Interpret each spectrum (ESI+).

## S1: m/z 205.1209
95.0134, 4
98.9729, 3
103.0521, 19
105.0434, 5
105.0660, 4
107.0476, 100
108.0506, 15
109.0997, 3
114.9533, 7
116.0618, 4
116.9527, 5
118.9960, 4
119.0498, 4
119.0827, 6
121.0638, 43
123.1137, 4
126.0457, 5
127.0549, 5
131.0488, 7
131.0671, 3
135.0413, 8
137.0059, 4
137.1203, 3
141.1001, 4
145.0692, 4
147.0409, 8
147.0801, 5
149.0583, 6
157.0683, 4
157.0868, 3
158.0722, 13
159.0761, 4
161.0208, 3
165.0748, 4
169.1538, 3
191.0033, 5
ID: Ion C13H17O2+, likely [M+H]+ of C13H16O2; structure open. It comes off at 7.5 min.
Peaks: 103.0521 = C8H7+; 107.0476 = C7H7O+; 119.0498 = C8H7O+; 121.0638 = C8H9O+; 127.0549 = C10H7+; 131.0488 = C9H7O+; 135.0413 = C8H7O2+; 147.0801 = C10H11O+; 149.0583 = C9H9O2+

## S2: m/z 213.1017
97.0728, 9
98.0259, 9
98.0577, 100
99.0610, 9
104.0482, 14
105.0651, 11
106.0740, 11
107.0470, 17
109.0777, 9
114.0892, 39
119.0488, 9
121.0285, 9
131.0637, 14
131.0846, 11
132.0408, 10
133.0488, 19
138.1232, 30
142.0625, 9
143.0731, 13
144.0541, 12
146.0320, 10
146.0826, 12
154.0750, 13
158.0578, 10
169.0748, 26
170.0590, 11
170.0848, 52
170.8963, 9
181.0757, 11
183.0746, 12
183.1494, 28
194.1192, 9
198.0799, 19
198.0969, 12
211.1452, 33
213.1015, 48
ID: Ion formula probably C13H13N2O+. It comes off at 5.3 min.

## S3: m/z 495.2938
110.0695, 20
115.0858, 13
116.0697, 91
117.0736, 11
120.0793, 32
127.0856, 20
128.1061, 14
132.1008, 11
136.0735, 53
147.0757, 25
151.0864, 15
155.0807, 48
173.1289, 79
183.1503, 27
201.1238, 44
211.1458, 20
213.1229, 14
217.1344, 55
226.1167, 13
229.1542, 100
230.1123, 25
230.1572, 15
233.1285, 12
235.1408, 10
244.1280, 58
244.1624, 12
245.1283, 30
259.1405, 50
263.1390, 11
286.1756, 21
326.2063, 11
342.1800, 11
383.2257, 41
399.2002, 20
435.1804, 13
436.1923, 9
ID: By mass alone: 116.0697 C5H10NO2+, 115.0858 C5H11N2O+. It comes off at 6.0 min.

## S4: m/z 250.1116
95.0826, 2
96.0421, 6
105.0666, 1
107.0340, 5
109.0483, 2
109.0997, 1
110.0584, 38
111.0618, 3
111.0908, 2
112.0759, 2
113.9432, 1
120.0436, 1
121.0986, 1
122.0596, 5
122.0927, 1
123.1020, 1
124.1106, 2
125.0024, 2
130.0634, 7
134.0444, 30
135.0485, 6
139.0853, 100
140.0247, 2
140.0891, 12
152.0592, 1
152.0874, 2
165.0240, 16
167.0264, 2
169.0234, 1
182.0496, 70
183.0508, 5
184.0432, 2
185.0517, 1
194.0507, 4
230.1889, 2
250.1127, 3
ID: Ion C11H16N5S+, likely [M+H]+ of C11H15N5S; structure open. Likely class: Imidazopyrimidines. A better scan would help confirm this. It comes off at 6.7 min.
Possible structures for C11H15N5S [M+H]+ (probability): N-(3-methylbut-2-enyl)-2-methylsulfanyl-7H-purin-6-amine, CSc1nc(NCC=C(C)C)c2[nH]cnc2n1: 0.28; something else: 0.72
Peaks: 107.0340 = C4H3N4+; 130.0634 = C9H8N+; 134.0444 = C5H4N5+; 182.0496 = C6H8N5S+; 250.1127 = C11H16N5S+ precursor

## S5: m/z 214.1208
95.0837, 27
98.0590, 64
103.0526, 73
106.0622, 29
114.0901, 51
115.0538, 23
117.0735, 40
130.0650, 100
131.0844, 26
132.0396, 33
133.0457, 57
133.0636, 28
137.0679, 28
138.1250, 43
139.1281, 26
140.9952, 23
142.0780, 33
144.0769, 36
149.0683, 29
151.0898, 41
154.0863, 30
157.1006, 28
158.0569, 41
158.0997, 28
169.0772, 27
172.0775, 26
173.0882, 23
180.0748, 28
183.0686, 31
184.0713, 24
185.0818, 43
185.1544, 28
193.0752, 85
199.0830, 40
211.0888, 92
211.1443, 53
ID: Ion formula probably C14H16NO+. Much of the strong signal is not assigned to this ion. It comes off at 7.0 min.

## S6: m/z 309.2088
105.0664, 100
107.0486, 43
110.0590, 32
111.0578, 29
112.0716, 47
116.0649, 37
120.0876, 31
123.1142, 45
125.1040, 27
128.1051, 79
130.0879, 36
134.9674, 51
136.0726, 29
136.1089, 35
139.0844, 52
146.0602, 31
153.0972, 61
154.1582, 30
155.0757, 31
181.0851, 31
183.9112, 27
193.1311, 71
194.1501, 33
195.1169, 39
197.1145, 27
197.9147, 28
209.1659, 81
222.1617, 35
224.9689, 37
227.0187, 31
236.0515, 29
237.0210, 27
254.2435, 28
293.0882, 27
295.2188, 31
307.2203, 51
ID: By mass alone: 154.1582 C10H20N+. It comes off at 7.2 min.

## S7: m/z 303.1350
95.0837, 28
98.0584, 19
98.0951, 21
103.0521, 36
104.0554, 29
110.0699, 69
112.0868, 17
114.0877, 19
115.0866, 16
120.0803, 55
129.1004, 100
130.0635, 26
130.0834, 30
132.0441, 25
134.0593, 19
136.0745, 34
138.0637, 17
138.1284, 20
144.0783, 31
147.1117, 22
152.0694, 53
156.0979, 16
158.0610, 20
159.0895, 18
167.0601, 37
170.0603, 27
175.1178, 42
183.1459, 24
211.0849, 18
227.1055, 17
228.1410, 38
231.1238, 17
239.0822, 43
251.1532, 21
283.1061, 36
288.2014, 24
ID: The ion at 152.0694 would be the monomer if this is a proton-bound dimer. By mass alone: 138.1284 C9H16N+, 120.0803 C8H10N+, 115.0866 C5H11N2O+, 98.0951 C6H12N+. Tentative formulas, best first: C13H23N2O4S+ (score 0.11, explains 96%). It comes off at 4.1 min.

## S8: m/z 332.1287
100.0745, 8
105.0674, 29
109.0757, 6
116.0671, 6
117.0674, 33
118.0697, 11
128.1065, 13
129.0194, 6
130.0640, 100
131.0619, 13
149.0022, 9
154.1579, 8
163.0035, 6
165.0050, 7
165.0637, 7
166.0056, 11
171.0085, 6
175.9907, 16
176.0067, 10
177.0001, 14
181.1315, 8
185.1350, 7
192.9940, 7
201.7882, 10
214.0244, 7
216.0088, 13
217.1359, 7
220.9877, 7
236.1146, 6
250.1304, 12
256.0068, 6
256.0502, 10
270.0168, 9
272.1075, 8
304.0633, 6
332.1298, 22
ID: By mass alone: 154.1579 C10H20N+, 109.0757 C6H9N2+. It comes off at 7.0 min.

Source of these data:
Sample origin: Xenorhabdus
Acquired on: impact
Preparation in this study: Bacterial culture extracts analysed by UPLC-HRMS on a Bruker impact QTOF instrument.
Project: Xenorhabdus Photorhabdus GoetheUni
